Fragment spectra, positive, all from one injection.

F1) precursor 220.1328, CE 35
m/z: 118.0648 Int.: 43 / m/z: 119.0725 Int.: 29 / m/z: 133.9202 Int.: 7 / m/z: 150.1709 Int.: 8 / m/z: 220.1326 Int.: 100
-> Ion C13H18NO2+, likely [M+H]+ of C13H17NO2; structure open. Observed at 2.5 min.
Chance of each structure for C13H17NO2 [M+H]+: 36% alminoprofen, C=C(C)CNc1ccc(C(C)C(=O)O)cc1; 64% other
Annotated peaks: 118.0648 = C8H8N+; 119.0725 = C8H9N+•; 220.1326 = C13H18NO2+ precursor

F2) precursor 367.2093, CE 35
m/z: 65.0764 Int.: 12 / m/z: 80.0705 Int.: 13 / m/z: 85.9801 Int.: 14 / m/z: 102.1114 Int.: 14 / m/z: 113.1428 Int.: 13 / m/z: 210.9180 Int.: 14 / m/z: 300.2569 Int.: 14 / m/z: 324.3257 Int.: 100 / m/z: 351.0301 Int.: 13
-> Best ion formula, uncertain: C18H32NaO6+. A better scan would help confirm this. Much of the strong signal is not assigned to this ion. Observed at 2.5 min.

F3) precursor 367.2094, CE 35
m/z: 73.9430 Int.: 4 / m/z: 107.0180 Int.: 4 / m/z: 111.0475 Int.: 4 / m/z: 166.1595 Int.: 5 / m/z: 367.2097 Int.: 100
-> Best ion formula, uncertain: C18H32NaO6+. Another ion of the same compound would help confirm this. Observed at 2.5 min.

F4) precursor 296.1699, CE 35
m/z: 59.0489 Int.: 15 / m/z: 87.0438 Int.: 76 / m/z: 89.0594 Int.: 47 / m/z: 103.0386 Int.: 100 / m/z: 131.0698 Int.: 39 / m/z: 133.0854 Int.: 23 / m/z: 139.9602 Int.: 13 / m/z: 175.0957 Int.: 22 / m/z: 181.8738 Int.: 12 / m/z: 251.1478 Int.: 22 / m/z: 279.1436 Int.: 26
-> Tentatively 1,4,7,10,13,16-hexaoxacyclooctadecan-2-one, O=C1COCCOCCOCCOCCOCCO1 (C12H22O7, [M+NH4]+). Observed at 2.5 min.
Chance of each structure for C12H22O7 [M+NH4]+: 63% 1,4,7,10,13,16-hexaoxacyclooctadecan-2-one, O=C1COCCOCCOCCOCCOCCO1; 37% other
Annotated peaks: 59.0489 = C3H7O+; 87.0438 = C4H7O2+; 89.0594 = C4H9O2+; 103.0386 = C4H7O3+; 131.0698 = C6H11O3+; 133.0854 = C6H13O3+; 175.0957 = C8H15O4+; 251.1478 = C11H23O6+ loss of CH3NO; 279.1436 = C12H23O7+ loss of NH3

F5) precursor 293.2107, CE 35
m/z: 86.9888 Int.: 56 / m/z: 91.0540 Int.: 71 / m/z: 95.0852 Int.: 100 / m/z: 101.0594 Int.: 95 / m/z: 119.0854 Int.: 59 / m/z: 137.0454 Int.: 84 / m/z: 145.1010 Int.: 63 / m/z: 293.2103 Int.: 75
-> Best ion formula, uncertain: C18H29O3+. Observed at 2.5 min.
Chance of each structure for C18H28O3 [M+H]+: 13% colnelenic acid, CCC=CCC=CC=COC=CCCCCCCC(=O)O; 3% 17beta-Hydroxy-2-oxa-5alpha-androstan-3-one, CC12CCC3C(CCC4CC(=O)OCC43C)C1CCC2O; 84% other
Annotated peaks: 91.0540 = C7H7+; 95.0852 = C7H11+; 101.0594 = C5H9O2+; 119.0854 = C9H11+; 145.1010 = C11H13+; 293.2103 = C18H29O3+ precursor

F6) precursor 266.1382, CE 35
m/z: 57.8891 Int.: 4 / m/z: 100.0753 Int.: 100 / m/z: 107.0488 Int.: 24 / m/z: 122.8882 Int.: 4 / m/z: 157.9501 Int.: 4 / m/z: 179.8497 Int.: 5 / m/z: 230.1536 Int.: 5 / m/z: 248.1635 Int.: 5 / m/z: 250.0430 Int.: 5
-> No annotation. Observed at 2.5 min.

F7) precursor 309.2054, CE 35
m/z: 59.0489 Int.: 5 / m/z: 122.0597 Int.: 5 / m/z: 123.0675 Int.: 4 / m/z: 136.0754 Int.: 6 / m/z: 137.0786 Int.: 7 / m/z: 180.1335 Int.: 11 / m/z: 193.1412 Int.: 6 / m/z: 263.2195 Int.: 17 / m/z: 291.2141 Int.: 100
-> The ion is C18H29O4+. A better scan would help confirm this. The spectrum may be mixed. Observed at 2.5 min.

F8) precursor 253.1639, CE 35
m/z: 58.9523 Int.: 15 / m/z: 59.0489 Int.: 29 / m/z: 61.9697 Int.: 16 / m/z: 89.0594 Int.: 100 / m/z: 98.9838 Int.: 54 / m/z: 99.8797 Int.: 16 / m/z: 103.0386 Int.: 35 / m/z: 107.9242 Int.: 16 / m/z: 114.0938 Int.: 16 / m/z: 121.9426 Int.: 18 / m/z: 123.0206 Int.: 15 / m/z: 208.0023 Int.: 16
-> Best ion formula, uncertain: C11H25O6+. The spectrum may be mixed. Observed at 2.6 min.

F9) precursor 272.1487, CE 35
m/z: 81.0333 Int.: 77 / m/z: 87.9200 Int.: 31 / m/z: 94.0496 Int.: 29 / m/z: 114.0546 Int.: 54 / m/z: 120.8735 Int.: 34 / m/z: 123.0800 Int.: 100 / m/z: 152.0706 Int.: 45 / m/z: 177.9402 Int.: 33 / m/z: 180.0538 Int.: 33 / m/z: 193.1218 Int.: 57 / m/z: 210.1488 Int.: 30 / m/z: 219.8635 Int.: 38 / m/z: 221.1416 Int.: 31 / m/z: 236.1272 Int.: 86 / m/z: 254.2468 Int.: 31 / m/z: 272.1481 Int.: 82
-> Ion C13H22NO5+, likely [M+H]+ of C13H21NO5; structure open. A better scan would help confirm this. Observed at 2.5 min.
Annotated peaks: 81.0333 = C5H5O+; 94.0496 = C2H8NO3+; 114.0546 = C5H8NO2+; 123.0800 = C8H11O+; 152.0706 = C8H10NO2+; 193.1218 = C12H17O2+ loss of CH5NO3; 210.1488 = C12H20NO2+ loss of CH2O3; 236.1272 = C13H18NO3+ loss of 2 H2O; 272.1481 = C13H22NO5+ precursor

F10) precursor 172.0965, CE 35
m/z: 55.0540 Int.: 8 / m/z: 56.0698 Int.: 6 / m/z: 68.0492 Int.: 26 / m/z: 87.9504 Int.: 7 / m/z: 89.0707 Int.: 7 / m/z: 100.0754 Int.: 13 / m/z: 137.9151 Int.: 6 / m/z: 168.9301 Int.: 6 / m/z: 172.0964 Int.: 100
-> Ion C8H14NO3+, likely [M+H]+ of C8H13NO3; structure open. A better scan would help confirm this. Observed at 2.5 min.
Chance of each structure for C8H13NO3 [M+H]+: 6% COC(=O)C1CC2NC1CC2O; 6% [O-][N+]12COC3CC1CC(O)C2C3 (in silico); 88% other
Annotated peaks: 55.0540 = C4H7+; 68.0492 = C4H6N+; 100.0754 = C5H10NO+ loss of C3H4O2; 172.0964 = C8H14NO3+ precursor

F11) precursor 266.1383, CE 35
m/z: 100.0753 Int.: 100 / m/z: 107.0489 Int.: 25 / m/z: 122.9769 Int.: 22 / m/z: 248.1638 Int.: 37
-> Best ion formula, uncertain: C14H20NO4+. Observed at 2.5 min.
Annotated peaks: 100.0753 = C5H10NO+; 107.0489 = C7H7O+

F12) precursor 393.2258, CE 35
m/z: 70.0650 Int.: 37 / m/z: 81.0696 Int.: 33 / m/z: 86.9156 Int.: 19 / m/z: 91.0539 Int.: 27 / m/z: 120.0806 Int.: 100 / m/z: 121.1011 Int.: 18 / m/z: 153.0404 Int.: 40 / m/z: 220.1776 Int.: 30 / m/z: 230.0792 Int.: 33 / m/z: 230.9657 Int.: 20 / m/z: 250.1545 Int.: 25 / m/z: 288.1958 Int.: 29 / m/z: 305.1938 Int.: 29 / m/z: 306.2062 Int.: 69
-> Candidate ion formulas, none certain: C21H30N4NaO2+ 0.18. Observed at 2.6 min.

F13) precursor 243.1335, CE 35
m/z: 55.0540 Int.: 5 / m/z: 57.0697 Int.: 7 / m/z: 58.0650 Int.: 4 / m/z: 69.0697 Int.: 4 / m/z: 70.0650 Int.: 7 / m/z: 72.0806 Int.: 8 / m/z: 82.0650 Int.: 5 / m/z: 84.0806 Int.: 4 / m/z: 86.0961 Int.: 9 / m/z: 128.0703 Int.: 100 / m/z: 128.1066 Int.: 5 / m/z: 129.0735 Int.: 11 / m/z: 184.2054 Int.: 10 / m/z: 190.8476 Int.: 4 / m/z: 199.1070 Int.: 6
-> Ion C11H19N2O4+, likely [M+H]+ of C11H18N2O4; structure open. Class: Carboxylic acids and derivatives. Observed at 2.6 min.
Annotated peaks: 55.0540 = C4H7+; 57.0697 = C4H9+; 58.0650 = C3H8N+; 69.0697 = C5H9+; 70.0650 = C4H8N+; 72.0806 = C4H10N+; 82.0650 = C5H8N+; 84.0806 = C5H10N+; 86.0961 = C5H12N+; 128.0703 = C6H10NO2+; 128.1066 = C7H14NO+; 199.1070 = C9H15N2O3+ loss of C2H4O

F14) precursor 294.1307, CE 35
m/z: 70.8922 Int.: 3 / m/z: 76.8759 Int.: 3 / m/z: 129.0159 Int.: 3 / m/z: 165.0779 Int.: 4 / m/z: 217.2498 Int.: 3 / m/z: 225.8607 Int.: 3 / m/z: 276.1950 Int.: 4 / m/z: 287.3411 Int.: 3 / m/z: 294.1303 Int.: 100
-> Best ion formula, uncertain: C13H21NNaO5+. A better scan would help confirm this. Observed at 2.5 min.

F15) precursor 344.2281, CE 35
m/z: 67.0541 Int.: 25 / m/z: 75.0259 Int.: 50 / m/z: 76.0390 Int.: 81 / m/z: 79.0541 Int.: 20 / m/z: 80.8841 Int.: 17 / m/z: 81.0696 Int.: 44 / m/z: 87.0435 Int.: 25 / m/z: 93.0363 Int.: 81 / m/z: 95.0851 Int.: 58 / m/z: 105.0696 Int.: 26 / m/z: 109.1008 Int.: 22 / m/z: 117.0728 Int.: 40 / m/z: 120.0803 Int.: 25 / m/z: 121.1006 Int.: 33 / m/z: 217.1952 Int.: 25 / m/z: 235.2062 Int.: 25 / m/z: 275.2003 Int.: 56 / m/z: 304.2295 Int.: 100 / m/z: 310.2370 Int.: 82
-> Best ion formula, uncertain: C14H34NO8+. Another ion of the same compound would help confirm this. Much of the strong signal is not assigned to this ion. Observed at 2.6 min.

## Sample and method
Acquired on: Obitrap ID-X Tribrid
Study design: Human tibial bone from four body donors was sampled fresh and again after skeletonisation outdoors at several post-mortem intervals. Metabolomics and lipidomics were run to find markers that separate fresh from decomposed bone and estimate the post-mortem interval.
Method: HILIC, positive ESI, metabolomics
Run type: pooled QC
This injection: material: Bone
Study: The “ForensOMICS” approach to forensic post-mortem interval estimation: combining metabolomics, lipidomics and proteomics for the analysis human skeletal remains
